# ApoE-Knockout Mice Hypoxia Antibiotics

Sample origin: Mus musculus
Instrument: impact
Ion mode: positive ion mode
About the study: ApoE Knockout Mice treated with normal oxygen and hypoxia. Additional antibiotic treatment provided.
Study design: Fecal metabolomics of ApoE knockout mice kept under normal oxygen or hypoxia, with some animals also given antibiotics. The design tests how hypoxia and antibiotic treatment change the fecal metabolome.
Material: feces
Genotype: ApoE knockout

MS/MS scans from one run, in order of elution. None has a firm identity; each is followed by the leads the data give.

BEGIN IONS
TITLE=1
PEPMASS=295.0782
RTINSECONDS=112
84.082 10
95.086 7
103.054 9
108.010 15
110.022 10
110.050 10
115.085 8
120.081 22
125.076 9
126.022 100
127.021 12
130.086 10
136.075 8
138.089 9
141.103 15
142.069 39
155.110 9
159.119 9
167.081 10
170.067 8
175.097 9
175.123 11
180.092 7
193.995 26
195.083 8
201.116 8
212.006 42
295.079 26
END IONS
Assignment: Ion C10H19N2O4S2+, likely [M+H]+ of C10H18N2O4S2; structure open. This scan alone may not settle the call. (p = 0.72).
Candidates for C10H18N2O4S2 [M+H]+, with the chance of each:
- CCC(C)C1=NC(C(=O)NCCS(=O)(=O)O)CS1 (0.34)
- not listed (0.66)
Fragment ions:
- 95.086 C7H11+
- 103.054 C8H7+
- 120.081 C8H10N+
- 126.022 C2H8NO3S+
- 127.021 C6H7OS+
- 130.086 C6H12NO2+
- 136.075 C8H10NO+
- 142.069 C7H12NS+
- 175.097 C8H15O4+
- 193.995 C5H8NO3S2+
- 212.006 C5H10NO4S2+ loss of C5H9N
- 295.079 C10H19N2O4S2+ precursor

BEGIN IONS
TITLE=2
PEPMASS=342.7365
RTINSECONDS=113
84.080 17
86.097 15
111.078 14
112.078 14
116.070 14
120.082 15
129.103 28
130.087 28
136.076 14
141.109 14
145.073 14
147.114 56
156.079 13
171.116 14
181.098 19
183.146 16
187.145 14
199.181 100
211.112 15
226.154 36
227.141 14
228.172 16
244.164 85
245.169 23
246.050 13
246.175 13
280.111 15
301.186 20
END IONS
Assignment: Fragments with one fitting formula: 136.076 C8H10NO+, 130.087 C6H12NO2+, 129.103 C6H13N2O+, 120.082 C8H10N+, 116.070 C5H10NO2+, 86.097 C5H12N+. Often a marker: 120.082 (phenylalanine immonium), 86.097 (leucine or isoleucine immonium); isomers are possible.

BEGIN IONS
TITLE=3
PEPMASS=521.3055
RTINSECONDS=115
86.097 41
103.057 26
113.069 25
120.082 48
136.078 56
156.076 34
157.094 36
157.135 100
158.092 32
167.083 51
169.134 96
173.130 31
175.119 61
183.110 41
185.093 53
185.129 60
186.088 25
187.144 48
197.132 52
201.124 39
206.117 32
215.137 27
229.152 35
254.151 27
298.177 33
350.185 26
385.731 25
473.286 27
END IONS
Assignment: Fragments with one fitting formula: 169.134 C9H17N2O+, 86.097 C5H12N+. Often a marker: 86.097 (leucine or isoleucine immonium); isomers are possible.

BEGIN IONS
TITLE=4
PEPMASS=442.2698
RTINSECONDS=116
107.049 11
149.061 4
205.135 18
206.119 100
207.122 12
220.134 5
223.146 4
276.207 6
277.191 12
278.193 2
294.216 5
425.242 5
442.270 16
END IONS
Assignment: Ion C25H36N3O4+, likely [M+H]+ of C25H35N3O4; structure open. Class: Phenols. (p = 0.88).
Candidates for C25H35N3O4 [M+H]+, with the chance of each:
- NCCCCN(CCCNC(=O)CCc1ccc(O)cc1)C(=O)CCc1ccc(O)cc1 (in silico) (0.11)
- O=C(CCc1ccc(O)cc1)NCCCCNCCCNC(=O)CCc1ccc(O)cc1 (in silico) (0.05)
- not listed (0.84)
Fragment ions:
- 107.049 C7H7O+
- 149.061 C9H9O2+
- 206.119 C12H16NO2+
- 220.134 C13H18NO2+
- 276.207 C16H26N3O+
- 277.191 C16H25N2O2+
- 425.242 C25H33N2O4+ loss of NH3
- 442.270 C25H36N3O4+ precursor

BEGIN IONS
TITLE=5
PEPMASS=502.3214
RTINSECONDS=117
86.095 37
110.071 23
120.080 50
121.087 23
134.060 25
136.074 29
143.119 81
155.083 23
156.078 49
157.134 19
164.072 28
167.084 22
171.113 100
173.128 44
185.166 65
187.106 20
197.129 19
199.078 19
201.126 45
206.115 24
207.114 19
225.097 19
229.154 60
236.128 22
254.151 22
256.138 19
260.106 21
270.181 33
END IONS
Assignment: Ion formula probably C23H44N5O7+. This scan alone may not settle the call. (p = 0.72).
Fragment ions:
- 110.071 C5H8N3+
- 134.060 C8H8NO+
- 143.119 C7H15N2O+
- 156.078 C6H10N3O2+
- 157.134 C8H17N2O+
- 171.113 C8H15N2O2+
- 173.128 C8H17N2O2+
- 185.166 C10H21N2O+
- 197.129 C10H17N2O2+
- 201.126 C12H15N3+•
- 207.114 C11H15N2O2+
- 225.097 C8H17O7+
- 236.128 C13H18NO3+
- 254.151 C12H20N3O3+
- 260.106 C18H14NO+
- 270.181 C13H24N3O3+

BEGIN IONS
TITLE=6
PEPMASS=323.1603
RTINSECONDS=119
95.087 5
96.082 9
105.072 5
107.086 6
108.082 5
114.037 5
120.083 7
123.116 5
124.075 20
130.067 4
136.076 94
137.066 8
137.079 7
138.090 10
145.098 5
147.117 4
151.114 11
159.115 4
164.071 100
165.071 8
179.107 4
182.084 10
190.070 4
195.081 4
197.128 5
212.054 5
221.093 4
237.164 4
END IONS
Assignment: Ion C16H23N2O5+, likely [M+H]+ of C16H22N2O5; structure open. This scan alone may not settle the call. (p = 0.72).
Fragment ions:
- 107.086 C8H11+
- 108.082 C7H10N+
- 123.116 C9H15+
- 124.075 C7H10NO+
- 136.076 C8H10NO+
- 145.098 C6H13N2O2+
- 164.071 C9H10NO2+
- 179.107 C11H15O2+
- 195.081 C14H11O+
- 197.128 C10H17N2O2+
- 221.093 C11H13N2O3+

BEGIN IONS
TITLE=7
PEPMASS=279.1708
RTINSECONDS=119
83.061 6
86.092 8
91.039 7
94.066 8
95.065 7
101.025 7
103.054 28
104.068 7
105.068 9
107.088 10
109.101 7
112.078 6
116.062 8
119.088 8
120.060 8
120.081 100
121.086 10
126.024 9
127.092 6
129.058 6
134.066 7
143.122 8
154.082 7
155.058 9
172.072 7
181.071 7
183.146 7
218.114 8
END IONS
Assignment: Ion formula probably C15H23N2O3+. Class: Carboxylic acids and derivatives. (p = 0.52).
Fragment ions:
- 83.061 C4H7N2+
- 91.039 C3H7O3+
- 94.066 C6H8N+
- 103.054 C8H7+
- 109.101 C8H13+
- 120.081 C8H10N+

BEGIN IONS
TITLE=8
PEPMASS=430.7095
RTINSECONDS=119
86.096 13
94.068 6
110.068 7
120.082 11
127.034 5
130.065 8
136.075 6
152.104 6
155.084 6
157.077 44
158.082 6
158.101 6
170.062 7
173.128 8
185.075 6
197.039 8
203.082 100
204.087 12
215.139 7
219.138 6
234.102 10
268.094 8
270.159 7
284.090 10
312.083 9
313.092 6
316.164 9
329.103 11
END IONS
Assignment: Fragments with one fitting formula: 157.077 C10H9N2+, 130.065 C9H8N+, 120.082 C8H10N+, 86.096 C5H12N+.

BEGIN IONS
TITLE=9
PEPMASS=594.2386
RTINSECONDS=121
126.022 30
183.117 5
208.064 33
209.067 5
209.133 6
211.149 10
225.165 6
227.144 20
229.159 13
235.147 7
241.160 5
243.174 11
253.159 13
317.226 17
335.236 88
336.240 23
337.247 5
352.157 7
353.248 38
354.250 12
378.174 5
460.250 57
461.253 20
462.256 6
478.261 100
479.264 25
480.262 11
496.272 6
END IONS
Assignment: Ion C26H44NO10S2+, likely [M+H]+ of C26H43NO10S2; structure open. Class: Steroids and steroid derivatives. (p = 0.86).
Candidates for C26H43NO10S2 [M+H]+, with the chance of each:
- CC(CCC(=O)NCCS(=O)(=O)O)C1CCC2C3C(=O)CC4CC(OS(=O)(=O)O)CCC4(C)C3CC(O)C12C (in silico) (0.04)
- CC(CCC(=O)NCCS(=O)(=O)O)C1CCC2C3C(OS(=O)(=O)O)CC4CC(=O)CCC4(C)C3CC(O)C12C (in silico) (0.03)
- CC(CCC(=O)NCCS(=O)(=O)O)C1CCC2C3C(O)CC4CC(=O)CCC4(C)C3CC(OS(=O)(=O)O)C12C (in silico) (0.03)
- not listed (0.90)
Fragment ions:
- 126.022 C2H8NO3S+
- 183.117 C14H15+
- 208.064 C7H14NO4S+
- 209.133 C16H17+
- 211.149 C16H19+
- 225.165 C17H21+
- 227.144 C16H19O+
- 229.159 C16H21O+
- 235.147 C18H19+
- 243.174 C17H23O+
- 253.159 C18H21O+
- 317.226 C24H29+
- 335.236 C24H31O+
- 352.157 C18H26NO4S+
- 353.248 C24H33O2+
- 378.174 C20H28NO4S+
- 460.250 C23H40O7S+•
- 496.272 C26H42NO6S+ loss of H2O4S

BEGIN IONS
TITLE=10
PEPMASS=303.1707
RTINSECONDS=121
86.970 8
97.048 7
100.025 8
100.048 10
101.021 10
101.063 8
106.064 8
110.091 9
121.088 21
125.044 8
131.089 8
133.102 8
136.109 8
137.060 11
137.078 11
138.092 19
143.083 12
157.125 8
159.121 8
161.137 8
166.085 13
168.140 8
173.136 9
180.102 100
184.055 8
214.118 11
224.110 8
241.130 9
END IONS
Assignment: Ion C17H23N2O3+, likely [M+H]+ of C17H22N2O3; structure open. This scan alone may not settle the call. (p = 0.78).
Fragment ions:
- 133.102 C10H13+
- 137.060 C8H9O2+
- 138.092 C8H12NO+
- 180.102 C10H14NO2+

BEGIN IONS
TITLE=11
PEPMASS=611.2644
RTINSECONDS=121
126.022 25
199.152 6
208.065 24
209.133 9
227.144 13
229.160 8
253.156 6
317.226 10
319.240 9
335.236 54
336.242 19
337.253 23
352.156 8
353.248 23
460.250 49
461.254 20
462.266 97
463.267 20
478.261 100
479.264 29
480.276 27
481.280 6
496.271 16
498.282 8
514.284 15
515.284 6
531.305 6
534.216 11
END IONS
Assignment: Ion C26H47N2O10S2+, likely [M+NH4]+ of C26H43NO10S2; structure open. This scan alone may not settle the call. (p = 0.76).
Fragment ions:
- 126.022 C2H8NO3S+
- 199.152 C12H23S+
- 208.065 C7H14NO4S+
- 227.144 C16H19O+
- 229.160 C16H21O+
- 253.156 C13H21N2O3+
- 319.240 C19H31N2O2+
- 460.250 C23H40O7S+•
- 514.284 C26H44NO7S+ loss of H3NO3S

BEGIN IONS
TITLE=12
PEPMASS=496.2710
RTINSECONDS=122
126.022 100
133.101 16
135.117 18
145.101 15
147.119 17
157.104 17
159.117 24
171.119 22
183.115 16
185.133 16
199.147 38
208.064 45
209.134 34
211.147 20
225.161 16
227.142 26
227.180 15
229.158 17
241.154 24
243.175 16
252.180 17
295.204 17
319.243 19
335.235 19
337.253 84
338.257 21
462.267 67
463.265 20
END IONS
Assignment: Ion C26H42NO6S+, likely [M+H-H2O]+ of C26H43NO7S; structure open. Class: Steroids and steroid derivatives. (p = 0.75).
Candidates, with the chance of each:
- CC(CCC(=O)NCCS(=O)(=O)O)C1CCC2C3=CCC4CC(O)CCC4(C)C3=CC(O)C21C as [M+H]+ (in silico) (0.10)
- CC(CCC(=O)NCCS(=O)(=O)O)C1CCC2C3C(O)CC4CC(=O)CCC4(C)C3CC(O)C12C as [M+H-H2O]+ (0.09)
- not listed (0.81)
Fragment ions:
- 126.022 C2H8NO3S+
- 133.101 C10H13+
- 135.117 C10H15+
- 145.101 C11H13+
- 159.117 C12H15+
- 185.133 C14H17+
- 208.064 C7H14NO4S+
- 227.180 C17H23+
- 229.158 C16H21O+
- 243.175 C17H23O+
- 252.180 C11H26NO5+
- 319.243 C24H31+
- 337.253 C24H33O+

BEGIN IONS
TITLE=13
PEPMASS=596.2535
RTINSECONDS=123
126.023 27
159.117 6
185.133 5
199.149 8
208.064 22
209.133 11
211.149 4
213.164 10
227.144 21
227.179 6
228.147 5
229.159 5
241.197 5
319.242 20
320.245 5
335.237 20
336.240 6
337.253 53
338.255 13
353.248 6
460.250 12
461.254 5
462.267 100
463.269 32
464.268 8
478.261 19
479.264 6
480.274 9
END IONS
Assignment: [M+H]+ of C26H45NO10S2; a weak lead is 3-Sulfocholyltaurine, CC(CCC(=O)NCCS(=O)(=O)O)C1CCC2C3C(O)CC4CC(OS(=O)(=O)O)CCC4(C)C3CC(O)C12C or something close to it. Class: Steroids and steroid derivatives. (p = 0.52).
Candidates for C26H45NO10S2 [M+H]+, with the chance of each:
- 3-Sulfocholyltaurine, CC(CCC(=O)NCCS(=O)(=O)O)C1CCC2C3C(O)CC4CC(OS(=O)(=O)O)CCC4(C)C3CC(O)C12C (0.40)
- CC(CCC(=O)NCCS(=O)(=O)O)C1CCC2C3C(OS(=O)(=O)O)CC4CC(O)CCC4(C)C3CC(O)C12C (0.13)
- CC(CCC(=O)NCCS(=O)(=O)O)C1CCC2C3C(OS(=O)(=O)O)C(O)C4CC(O)CCC4(C)C3CCC12C (0.06)
- not listed (0.41)
Fragment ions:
- 126.023 C2H8NO3S+
- 159.117 C12H15+
- 185.133 C14H17+
- 199.149 C15H19+
- 208.064 C7H14NO4S+
- 209.133 C16H17+
- 211.149 C16H19+
- 213.164 C16H21+
- 227.144 C16H19O+
- 227.179 C17H23+
- 229.159 C16H21O+
- 241.197 C18H25+
- 319.242 C24H31+
- 335.237 C24H31O+
- 337.253 C24H33O+
- 353.248 C24H33O2+
- 460.250 C23H40O7S+•
- 464.268 C22H42NO7S+

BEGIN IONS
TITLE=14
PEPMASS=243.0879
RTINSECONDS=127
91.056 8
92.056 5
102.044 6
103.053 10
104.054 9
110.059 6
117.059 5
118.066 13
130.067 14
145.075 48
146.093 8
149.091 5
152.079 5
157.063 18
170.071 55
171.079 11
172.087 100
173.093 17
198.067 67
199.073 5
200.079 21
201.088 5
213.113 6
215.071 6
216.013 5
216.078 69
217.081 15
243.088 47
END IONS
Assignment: Likely lumichrome, Cc1cc2nc3[nH]c(=O)[nH]c(=O)c3nc2cc1C (C12H10N4O2, [M+H]+). Class: Pteridines and derivatives. This scan alone may not settle the call. (p = 0.83).
Candidates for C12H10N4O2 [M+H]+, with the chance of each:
- lumichrome, Cc1cc2nc3[nH]c(=O)[nH]c(=O)c3nc2cc1C (0.83)
- not listed (0.17)
Fragment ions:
- 103.053 C8H7+
- 118.066 C8H8N+
- 157.063 C9H7N3+•
- 170.071 C10H8N3+ loss of C2H3NO2
- 171.079 C10H9N3+•
- 172.087 C10H10N3+ loss of C2HNO2
- 198.067 C11H8N3O+ loss of CH3NO
- 216.078 C11H10N3O2+ loss of HCN
- 243.088 C12H11N4O2+ precursor

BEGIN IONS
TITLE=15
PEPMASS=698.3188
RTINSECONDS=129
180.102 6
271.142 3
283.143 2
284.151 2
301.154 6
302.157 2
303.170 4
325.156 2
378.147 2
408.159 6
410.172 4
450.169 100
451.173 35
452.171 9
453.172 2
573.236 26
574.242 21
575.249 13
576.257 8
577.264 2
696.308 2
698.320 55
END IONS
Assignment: Ion C35H48N5O8S+, likely [M+H]+ of C35H47N5O8S; structure open. (p = 0.74).
Candidates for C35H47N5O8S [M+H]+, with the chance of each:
- C=CC1=C(C)C(Cc2[nH]c(Cc3[nH]c(CC4NC(=O)C(CC)=C4C)c(C)c3CCC(=O)O)c(CCC(=O)NCCS(=O)(=O)O)c2C)NC1=O (in silico) (0.15)
- not listed (0.85)
Fragment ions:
- 180.102 C10H14NO2+
- 303.170 C17H23N2O3+
- 408.159 C19H26N3O5S+
- 450.169 C21H28N3O6S+
- 573.236 C28H37N4O7S+
- 574.242 C33H36NO8+
- 576.257 C33H38NO8+
- 698.320 C35H48N5O8S+ precursor

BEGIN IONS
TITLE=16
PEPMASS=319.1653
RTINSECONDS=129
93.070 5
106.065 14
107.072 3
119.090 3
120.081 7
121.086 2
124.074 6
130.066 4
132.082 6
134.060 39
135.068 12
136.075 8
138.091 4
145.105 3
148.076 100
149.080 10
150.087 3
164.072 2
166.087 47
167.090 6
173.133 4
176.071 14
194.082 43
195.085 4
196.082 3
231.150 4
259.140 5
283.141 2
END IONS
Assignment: Ion C17H23N2O4+, likely [M+H]+ of C17H22N2O4; structure open. (p = 0.86).
Fragment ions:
- 93.070 C7H9+
- 106.065 C7H8N+
- 120.081 C8H10N+
- 132.082 C9H10N+
- 134.060 C8H8NO+
- 135.068 C8H9NO+•
- 136.075 C8H10NO+
- 148.076 C9H10NO+
- 166.087 C9H12NO2+
- 176.071 C10H10NO2+
- 194.082 C10H12NO3+
- 231.150 C14H19N2O+ loss of C3H4O3

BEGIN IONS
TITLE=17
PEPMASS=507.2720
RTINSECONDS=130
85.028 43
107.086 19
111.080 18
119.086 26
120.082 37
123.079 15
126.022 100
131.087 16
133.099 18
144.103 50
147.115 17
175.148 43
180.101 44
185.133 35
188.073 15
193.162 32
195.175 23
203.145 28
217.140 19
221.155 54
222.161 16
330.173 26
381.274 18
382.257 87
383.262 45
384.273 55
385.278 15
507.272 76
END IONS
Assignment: Ion C23H43N2O8S+, likely [M+H]+ of C23H42N2O8S; structure open. This scan alone may not settle the call. (p = 0.72).
Fragment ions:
- 85.028 C4H5O2+
- 107.086 C8H11+
- 111.080 C7H11O+
- 119.086 C9H11+
- 120.082 C8H10N+
- 126.022 C2H8NO3S+
- 144.103 C7H14NO2+
- 175.148 C13H19+
- 180.101 C10H14NO2+
- 185.133 C14H17+
- 195.175 C13H23O+
- 221.155 C14H21O2+
- 330.173 C16H28NO4S+
- 381.274 C21H37N2O4+
- 383.262 C22H39O3S+
- 384.273 C21H38NO5+
- 507.272 C23H43N2O8S+ precursor

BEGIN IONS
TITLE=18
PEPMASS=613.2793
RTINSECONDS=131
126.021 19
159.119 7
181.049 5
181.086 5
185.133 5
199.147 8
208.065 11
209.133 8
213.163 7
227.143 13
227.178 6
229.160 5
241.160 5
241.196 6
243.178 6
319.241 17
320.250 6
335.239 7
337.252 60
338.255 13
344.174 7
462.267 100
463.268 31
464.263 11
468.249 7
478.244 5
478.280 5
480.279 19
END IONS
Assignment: [M+NH4]+ of C26H45NO10S2; a weak lead is 3-Sulfocholyltaurine, CC(CCC(=O)NCCS(=O)(=O)O)C1CCC2C3C(O)CC4CC(OS(=O)(=O)O)CCC4(C)C3CC(O)C12C or something close to it. Class: Steroids and steroid derivatives. (p = 0.52).
Candidates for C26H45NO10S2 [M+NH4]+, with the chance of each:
- 3-Sulfocholyltaurine, CC(CCC(=O)NCCS(=O)(=O)O)C1CCC2C3C(O)CC4CC(OS(=O)(=O)O)CCC4(C)C3CC(O)C12C (0.28)
- CC(CCC(=O)NCCS(=O)(=O)O)C1CCC2C3C(OS(=O)(=O)O)CC4CC(O)CCC4(C)C3CC(O)C12C (0.14)
- CC(CCC(=O)NCCS(=O)(=O)O)C1CCC2C3C(O)CC4CC(O)CCC4(C)C3CC(OS(=O)(=O)O)C12C (in silico) (0.03)
- not listed (0.55)
Fragment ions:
- 181.049 C9H9O4+
- 181.086 C10H13O3+
- 185.133 C14H17+
- 209.133 C16H17+
- 213.163 C16H21+
- 227.143 C16H19O+
- 229.160 C16H21O+
- 241.160 C17H21O+
- 241.196 C18H25+
- 243.178 C14H27OS+
- 335.239 C21H35OS+
- 344.174 C13H30NO7S+
- 480.279 C22H42NO10+

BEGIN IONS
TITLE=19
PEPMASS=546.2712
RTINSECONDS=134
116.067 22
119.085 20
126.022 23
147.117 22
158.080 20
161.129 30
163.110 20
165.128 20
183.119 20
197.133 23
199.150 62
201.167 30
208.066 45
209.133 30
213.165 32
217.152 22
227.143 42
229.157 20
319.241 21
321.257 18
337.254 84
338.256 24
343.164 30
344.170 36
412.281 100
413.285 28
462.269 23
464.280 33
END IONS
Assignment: Ion formula probably C26H44NO9S+. Class: Steroids and steroid derivatives. (p = 0.79).
Candidates, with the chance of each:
- CC(CCC(=O)NCC(=O)O)C1CCC2C3C(OS(=O)(=O)O)CC4CC(O)CCC4(C)C3CC(O)C12C as [M+H]+ (0.23)
- CC(CCC(=O)NCC(=O)O)C1CCC2C3C(O)CC4CC(OS(=O)(=O)O)CCC4(C)C3CC(O)C12C as [M+H]+ (0.20)
- CC(=O)OC1CC2C(C(=O)CC3CC(OS(=O)(=O)O)CCC32C)C2CCC(C(C)CCC(=O)O)C12C as [M+NH4]+ (0.05)
- Cholane glycine derivative, CC(CCC(=O)NCC(=O)O)C1CCC2C3C(O)CC4CC(O)CCC4(C)C3CC(OS(=O)(=O)O)C12C as [M+H]+ (0.04)
- not listed (0.48)
Fragment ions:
- 119.085 C9H11+
- 126.022 C2H8NO3S+
- 147.117 C11H15+
- 165.128 C11H17O+
- 197.133 C15H17+
- 201.167 C12H25S+
- 209.133 C16H17+
- 227.143 C16H19O+
- 321.257 C24H33+
- 337.254 C24H33O+
- 343.164 C16H25NO7+•
- 344.170 C16H26NO7+
- 412.281 C23H40O6+•
